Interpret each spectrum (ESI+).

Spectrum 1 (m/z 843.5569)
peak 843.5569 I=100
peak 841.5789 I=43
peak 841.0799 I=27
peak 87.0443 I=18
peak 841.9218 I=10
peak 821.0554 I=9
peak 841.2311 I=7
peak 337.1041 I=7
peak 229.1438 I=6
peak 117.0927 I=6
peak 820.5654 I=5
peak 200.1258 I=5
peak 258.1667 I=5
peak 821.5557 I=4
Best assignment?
Low-mass fragments fit 87.0443 C4H7O2+. Elutes at 552 s.

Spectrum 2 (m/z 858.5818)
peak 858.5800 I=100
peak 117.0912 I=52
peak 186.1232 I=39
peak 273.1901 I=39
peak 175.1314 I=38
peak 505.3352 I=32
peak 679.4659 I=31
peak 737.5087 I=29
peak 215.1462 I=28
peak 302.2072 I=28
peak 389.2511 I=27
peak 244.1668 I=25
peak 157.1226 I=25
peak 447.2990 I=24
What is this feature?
Low-mass fragments fit 157.1226 C9H17O2+, 117.0912 C6H13O2+. Elutes at 552 s.

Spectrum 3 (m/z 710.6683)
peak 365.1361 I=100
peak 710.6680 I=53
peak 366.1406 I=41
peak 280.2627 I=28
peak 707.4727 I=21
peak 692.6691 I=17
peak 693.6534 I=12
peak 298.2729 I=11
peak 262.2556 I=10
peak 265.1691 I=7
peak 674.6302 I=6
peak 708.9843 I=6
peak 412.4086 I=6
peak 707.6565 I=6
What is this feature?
The ion is C44H88NO5+. A better scan would help confirm this. Elutes at 552 s.

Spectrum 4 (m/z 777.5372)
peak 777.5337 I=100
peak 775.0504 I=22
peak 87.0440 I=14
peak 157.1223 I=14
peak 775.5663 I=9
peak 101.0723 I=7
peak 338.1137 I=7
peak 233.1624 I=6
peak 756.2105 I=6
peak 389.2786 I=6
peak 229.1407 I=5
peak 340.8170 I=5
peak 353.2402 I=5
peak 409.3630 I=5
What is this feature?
Low-mass fragments fit 157.1223 C9H17O2+, 87.0440 C4H7O2+. Elutes at 553 s.

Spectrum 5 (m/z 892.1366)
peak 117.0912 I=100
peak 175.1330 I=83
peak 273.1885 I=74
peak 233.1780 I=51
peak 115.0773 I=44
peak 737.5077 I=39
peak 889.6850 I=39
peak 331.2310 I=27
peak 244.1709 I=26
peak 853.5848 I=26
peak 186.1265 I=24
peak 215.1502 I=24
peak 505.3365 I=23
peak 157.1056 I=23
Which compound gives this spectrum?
Low-mass fragments fit 117.0912 C6H13O2+. Elutes at 555 s.

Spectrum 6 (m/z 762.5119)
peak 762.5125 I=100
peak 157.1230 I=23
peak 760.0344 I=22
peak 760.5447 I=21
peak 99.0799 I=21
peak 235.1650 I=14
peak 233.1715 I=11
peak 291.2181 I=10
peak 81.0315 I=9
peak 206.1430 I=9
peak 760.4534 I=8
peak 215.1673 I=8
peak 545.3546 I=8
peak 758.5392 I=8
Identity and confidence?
Low-mass fragments fit 157.1230 C9H17O2+. Elutes at 556 s.

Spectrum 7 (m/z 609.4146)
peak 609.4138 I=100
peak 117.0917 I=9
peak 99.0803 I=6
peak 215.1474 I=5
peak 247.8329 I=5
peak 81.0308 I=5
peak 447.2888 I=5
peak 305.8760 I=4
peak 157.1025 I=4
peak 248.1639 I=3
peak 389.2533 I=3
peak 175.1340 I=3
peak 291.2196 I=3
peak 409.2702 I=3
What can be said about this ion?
Low-mass fragments fit 117.0917 C6H13O2+. Elutes at 558 s.

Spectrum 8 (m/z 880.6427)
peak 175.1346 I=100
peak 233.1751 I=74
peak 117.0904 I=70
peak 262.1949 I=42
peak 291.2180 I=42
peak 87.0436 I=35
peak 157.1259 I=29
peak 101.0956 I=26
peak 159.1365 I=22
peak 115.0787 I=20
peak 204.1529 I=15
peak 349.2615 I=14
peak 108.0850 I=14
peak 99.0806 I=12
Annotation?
Low-mass fragments fit 99.0806 C6H11O+, 87.0436 C4H7O2+. Elutes at 558 s.

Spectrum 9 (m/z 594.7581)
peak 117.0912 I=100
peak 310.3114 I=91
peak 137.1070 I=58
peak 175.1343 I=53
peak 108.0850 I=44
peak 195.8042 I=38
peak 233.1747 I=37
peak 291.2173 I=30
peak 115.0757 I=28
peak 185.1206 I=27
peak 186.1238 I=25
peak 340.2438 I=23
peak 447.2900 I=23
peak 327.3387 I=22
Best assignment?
Low-mass fragments fit 137.1070 C8H13N2+, 117.0912 C6H13O2+, 115.0757 C6H11O2+. Elutes at 558 s.

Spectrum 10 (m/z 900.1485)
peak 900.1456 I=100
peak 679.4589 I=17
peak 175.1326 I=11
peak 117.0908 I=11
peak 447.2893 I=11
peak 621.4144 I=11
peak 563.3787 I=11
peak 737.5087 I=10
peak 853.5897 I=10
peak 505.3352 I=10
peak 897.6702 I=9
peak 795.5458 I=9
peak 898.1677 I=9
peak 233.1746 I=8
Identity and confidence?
No confident match or formula. Elutes at 559 s.

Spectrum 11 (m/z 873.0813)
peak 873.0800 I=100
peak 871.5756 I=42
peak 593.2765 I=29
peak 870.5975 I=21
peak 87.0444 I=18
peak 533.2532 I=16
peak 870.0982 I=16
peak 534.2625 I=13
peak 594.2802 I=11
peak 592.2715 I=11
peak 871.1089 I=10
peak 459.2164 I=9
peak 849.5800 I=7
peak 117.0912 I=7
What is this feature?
Low-mass fragments fit 117.0912 C6H13O2+, 87.0444 C4H7O2+. Elutes at 559 s.

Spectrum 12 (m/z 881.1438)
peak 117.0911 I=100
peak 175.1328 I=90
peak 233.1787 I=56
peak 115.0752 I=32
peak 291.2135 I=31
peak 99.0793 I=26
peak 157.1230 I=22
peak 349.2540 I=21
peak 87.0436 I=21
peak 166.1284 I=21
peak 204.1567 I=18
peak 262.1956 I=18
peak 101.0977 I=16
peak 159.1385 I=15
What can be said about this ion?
Low-mass fragments fit 159.1385 C9H19O2+, 117.0911 C6H13O2+, 87.0436 C4H7O2+. Elutes at 559 s.

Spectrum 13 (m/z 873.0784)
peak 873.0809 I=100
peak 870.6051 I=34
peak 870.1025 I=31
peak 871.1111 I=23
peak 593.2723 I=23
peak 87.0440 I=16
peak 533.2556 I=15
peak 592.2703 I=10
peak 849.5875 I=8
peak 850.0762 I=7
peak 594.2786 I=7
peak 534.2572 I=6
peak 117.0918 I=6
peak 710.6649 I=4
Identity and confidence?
Low-mass fragments fit 117.0918 C6H13O2+, 87.0440 C4H7O2+. Elutes at 560 s.

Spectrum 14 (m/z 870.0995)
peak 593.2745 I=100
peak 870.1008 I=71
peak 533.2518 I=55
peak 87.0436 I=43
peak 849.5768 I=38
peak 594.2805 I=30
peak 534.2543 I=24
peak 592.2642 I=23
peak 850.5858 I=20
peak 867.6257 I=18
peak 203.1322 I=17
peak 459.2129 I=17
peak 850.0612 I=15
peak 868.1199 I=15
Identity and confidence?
Low-mass fragments fit 87.0436 C4H7O2+. Elutes at 560 s.

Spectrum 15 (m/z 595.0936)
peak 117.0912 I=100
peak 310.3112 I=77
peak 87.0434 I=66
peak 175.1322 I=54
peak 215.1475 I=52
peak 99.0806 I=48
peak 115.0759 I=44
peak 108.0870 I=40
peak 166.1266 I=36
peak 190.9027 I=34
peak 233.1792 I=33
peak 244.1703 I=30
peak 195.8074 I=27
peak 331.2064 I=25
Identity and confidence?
Low-mass fragments fit 117.0912 C6H13O2+, 115.0759 C6H11O2+, 99.0806 C6H11O+, 87.0434 C4H7O2+. Elutes at 562 s.

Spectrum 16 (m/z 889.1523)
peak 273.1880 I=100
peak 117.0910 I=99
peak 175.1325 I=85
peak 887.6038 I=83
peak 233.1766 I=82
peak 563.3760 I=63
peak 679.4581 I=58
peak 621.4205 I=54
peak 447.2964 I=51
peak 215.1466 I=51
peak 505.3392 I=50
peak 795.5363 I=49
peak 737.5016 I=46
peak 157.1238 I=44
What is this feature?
Low-mass fragments fit 117.0910 C6H13O2+. Elutes at 563 s.

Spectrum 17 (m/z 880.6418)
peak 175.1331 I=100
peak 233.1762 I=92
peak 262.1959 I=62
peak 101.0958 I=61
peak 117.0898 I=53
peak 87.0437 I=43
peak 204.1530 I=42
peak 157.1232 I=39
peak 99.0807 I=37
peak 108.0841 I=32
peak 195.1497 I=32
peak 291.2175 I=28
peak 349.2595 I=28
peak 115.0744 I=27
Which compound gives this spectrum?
Low-mass fragments fit 99.0807 C6H11O+, 87.0437 C4H7O2+. Elutes at 563 s.

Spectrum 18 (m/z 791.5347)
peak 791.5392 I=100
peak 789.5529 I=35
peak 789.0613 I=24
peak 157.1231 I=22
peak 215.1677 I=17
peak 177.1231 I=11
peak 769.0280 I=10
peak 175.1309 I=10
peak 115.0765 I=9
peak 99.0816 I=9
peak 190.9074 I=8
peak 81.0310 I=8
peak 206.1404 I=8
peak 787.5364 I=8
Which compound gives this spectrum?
Not annotated. Elutes at 565 s.

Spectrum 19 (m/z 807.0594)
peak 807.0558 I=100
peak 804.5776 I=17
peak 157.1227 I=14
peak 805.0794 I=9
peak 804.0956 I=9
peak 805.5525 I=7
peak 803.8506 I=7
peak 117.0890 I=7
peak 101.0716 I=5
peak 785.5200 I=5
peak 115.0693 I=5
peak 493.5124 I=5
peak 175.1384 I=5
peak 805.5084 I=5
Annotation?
Low-mass fragments fit 157.1227 C9H17O2+, 101.0716 C4H9N2O+. Elutes at 566 s.

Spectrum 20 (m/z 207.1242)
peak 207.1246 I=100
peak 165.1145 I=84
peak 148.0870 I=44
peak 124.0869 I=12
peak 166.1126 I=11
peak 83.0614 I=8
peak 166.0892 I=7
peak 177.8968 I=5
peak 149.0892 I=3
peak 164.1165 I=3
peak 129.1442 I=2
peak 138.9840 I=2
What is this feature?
C10H15N4O+; most likely C10H14N4O as [M+H]+. No structure assigned. Elutes at 567 s.

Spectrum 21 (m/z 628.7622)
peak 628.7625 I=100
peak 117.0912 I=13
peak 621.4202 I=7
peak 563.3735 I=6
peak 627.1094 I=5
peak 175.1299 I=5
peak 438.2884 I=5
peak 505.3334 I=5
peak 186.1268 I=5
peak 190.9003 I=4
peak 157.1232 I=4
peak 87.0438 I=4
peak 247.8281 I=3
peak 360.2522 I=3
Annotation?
Likely inorganic or metal-containing ion. A better scan would help confirm this. (p = 0.78). Elutes at 568 s.

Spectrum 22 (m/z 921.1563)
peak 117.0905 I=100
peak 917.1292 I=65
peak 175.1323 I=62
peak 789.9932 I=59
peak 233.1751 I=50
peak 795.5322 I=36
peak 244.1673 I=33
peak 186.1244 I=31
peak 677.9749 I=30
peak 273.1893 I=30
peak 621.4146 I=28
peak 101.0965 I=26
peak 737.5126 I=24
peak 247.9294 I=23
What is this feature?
Low-mass fragments fit 101.0965 C6H13O+. Elutes at 568 s.

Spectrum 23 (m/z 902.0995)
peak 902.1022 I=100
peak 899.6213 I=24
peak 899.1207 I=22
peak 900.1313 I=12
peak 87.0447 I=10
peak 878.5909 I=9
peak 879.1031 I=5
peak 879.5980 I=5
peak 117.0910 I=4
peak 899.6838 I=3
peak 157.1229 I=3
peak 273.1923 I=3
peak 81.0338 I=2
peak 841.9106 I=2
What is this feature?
Low-mass fragments fit 157.1229 C9H17O2+, 117.0910 C6H13O2+, 87.0447 C4H7O2+, 81.0338 C5H5O+. Elutes at 569 s.

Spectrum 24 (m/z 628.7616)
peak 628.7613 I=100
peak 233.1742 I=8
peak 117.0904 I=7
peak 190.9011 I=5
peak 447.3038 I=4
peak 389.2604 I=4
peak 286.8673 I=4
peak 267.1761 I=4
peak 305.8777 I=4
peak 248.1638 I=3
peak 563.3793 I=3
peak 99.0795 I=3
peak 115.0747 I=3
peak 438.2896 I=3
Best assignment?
Likely inorganic or metal-containing ion. A better scan would help confirm this. (p = 0.78). Elutes at 569 s.

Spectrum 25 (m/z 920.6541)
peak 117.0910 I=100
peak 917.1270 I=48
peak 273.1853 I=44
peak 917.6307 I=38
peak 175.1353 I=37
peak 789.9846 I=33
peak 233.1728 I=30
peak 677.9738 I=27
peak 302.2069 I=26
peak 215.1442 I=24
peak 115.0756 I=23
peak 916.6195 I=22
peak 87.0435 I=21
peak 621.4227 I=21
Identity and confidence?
Low-mass fragments fit 117.0910 C6H13O2+, 115.0756 C6H11O2+, 87.0435 C4H7O2+. Elutes at 569 s.

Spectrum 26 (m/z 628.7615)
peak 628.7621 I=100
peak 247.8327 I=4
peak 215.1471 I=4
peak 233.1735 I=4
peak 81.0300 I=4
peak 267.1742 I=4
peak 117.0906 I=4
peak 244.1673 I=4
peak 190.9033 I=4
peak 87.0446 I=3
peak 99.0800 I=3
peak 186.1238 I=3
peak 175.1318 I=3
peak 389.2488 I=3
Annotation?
Likely inorganic or metal-containing ion. A better scan would help confirm this. (p = 0.78). Elutes at 570 s.

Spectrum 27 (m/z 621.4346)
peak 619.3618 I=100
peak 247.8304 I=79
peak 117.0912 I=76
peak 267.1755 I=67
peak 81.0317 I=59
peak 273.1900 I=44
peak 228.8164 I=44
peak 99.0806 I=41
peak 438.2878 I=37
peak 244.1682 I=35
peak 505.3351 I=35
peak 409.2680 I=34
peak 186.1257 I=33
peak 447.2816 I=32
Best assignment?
Low-mass fragments fit 117.0912 C6H13O2+, 99.0806 C6H11O+. Elutes at 571 s.

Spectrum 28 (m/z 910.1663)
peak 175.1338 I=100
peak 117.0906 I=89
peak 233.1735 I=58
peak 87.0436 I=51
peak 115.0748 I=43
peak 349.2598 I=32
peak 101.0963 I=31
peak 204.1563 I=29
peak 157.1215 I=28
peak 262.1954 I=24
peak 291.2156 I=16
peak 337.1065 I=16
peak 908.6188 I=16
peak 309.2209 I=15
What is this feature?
Low-mass fragments fit 101.0963 C6H13O+, 87.0436 C4H7O2+. Elutes at 573 s.

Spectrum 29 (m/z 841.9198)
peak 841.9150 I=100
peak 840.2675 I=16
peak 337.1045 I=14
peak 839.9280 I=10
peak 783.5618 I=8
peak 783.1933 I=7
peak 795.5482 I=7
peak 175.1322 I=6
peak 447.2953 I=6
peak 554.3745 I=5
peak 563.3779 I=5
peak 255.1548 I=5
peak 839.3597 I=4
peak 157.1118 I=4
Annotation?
Unknown. Elutes at 576 s.

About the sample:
Sample origin: Homo sapiens
Mass spectrometer: maXis
Preparation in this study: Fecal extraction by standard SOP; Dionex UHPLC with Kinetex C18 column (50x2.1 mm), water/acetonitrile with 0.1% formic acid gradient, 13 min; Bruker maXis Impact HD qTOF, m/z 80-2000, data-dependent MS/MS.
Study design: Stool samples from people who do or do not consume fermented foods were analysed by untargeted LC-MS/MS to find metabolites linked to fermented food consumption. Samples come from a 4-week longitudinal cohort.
This injection: material: feces
Title: Danone fermentation study
